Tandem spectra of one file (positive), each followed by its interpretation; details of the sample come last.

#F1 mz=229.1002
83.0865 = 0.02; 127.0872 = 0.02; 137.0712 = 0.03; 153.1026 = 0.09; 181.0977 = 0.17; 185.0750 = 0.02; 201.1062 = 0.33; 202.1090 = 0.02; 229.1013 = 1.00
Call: Small ions: 127.0872 C6H11N2O+, 83.0865 C6H11+. tR 1.5 min.

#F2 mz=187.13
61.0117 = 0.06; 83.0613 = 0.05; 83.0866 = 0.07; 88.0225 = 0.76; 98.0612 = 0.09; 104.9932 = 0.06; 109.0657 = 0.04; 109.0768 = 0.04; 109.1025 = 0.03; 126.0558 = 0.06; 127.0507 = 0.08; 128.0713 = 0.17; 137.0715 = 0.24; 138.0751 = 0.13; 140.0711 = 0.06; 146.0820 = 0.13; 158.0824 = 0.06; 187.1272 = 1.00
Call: No annotation. tR 1.7 min.

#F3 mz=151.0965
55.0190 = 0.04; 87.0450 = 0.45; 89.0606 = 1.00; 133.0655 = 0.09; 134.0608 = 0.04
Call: Small ions: 89.0606 C4H9O2+. Often a marker: 89.0606 (polyethylene glycol unit); isomers are possible. tR 1.6 min.

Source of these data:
Organism: Avena barbata
Instrument: Q Exactive
Preparation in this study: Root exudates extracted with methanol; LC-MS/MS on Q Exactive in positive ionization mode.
Time: 9 weeks
Setting: hydroponic culture
Material: root exudate
Extract: methanol
Method: positive mode, MS/MS, Q Exactive
Data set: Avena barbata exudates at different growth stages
